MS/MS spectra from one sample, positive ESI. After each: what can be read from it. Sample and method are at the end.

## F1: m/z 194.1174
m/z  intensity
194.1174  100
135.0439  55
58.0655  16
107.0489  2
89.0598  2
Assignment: [M]+ of C11H16NO2; best candidate, uncertain: (4-carboxyphenyl)methyl-trimethylazanium, C[N+](C)(C)Cc1ccc(C(=O)O)cc1. Eluted at 280 s.
Assigned peaks: 58.0655 C3H8N+; 135.0439 C8H7O2+ loss of C3H9N; 194.1174 C11H16NO2+ (precursor)
Ranked candidates for C11H16NO2 [M]+: (4-carboxyphenyl)methyl-trimethylazanium, C[N+](C)(C)Cc1ccc(C(=O)O)cc1: 0.58; (3-carboxyphenyl)methyl-trimethylazanium, C[N+](C)(C)Cc1cccc(C(=O)O)c1: 0.06; not listed: 0.36

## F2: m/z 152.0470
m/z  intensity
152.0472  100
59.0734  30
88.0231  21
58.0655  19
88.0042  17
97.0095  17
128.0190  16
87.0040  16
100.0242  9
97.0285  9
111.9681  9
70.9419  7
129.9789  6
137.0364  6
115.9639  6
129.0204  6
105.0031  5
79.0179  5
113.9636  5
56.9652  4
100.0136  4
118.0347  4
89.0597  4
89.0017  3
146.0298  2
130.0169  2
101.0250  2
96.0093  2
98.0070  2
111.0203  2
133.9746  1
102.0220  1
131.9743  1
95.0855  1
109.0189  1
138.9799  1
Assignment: Tentative composition C6H11KNO+. Another ion of the same compound would help confirm this. Eluted at 280 s.

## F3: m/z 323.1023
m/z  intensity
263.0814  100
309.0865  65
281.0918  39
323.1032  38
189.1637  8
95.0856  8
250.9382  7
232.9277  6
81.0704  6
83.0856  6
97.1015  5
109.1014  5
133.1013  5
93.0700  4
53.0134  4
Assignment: [M+H]+ of C18H14N2O4; best candidate, uncertain: COC(=O)c1cc2c([nH]c3ccccc32)c(-c2ccc(CO)o2)n1. Eluted at 280 s.
Assigned peaks: 81.0704 C6H9+; 93.0700 C7H9+; 263.0814 C16H11N2O2+ loss of C2H4O2; 281.0918 C16H13N2O3+ loss of C2H2O; 309.0865 C17H13N2O4+ loss of CH2; 323.1032 C18H15N2O4+ (precursor)
Ranked candidates for C18H14N2O4 [M+H]+: COC(=O)c1cc2c([nH]c3ccccc32)c(-c2ccc(CO)o2)n1: 0.62; not listed: 0.38

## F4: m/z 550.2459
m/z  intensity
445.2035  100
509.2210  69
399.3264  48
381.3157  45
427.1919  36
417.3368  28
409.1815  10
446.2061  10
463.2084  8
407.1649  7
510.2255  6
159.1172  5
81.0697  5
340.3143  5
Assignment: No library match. No confident formula. Low-mass fragments fit 159.1172 C12H15+, 81.0697 C6H9+. Eluted at 283 s.

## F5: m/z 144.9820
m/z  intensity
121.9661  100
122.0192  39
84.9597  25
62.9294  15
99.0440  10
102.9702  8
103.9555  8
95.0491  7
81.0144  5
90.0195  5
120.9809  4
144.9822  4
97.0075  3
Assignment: Likely inorganic or metal-containing ion. Eluted at 284 s.

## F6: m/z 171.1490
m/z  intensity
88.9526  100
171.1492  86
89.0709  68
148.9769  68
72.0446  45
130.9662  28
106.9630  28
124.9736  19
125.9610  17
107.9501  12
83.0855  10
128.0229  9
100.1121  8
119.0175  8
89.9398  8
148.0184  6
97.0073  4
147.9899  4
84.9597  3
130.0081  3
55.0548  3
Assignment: C9H19N2O+; most likely C9H18N2O as [M+H]+. No structure assigned. Some main peaks are unassigned, so the spectrum may be mixed. Eluted at 285 s.

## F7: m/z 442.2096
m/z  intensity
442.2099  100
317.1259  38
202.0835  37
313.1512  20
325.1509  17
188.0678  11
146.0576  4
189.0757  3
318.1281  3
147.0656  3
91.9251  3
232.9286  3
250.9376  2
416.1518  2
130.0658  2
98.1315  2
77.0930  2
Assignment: C25H29N3NaO3+; most likely C25H29N3O3 as [M+Na]+. No structure assigned. Eluted at 288 s.
Assigned peaks: 130.0658 C9H8N+; 146.0576 C7H9NNaO+; 188.0678 C9H11NNaO2+; 202.0835 C10H13NNaO2+; 313.1512 C16H22N2NaO3+; 317.1259 C18H18N2NaO2+; 325.1509 C17H22N2NaO3+; 442.2099 C25H29N3NaO3+ (precursor)

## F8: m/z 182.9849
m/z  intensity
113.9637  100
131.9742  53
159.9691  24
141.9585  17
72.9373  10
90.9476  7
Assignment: Likely inorganic or metal-containing ion. Eluted at 288 s.
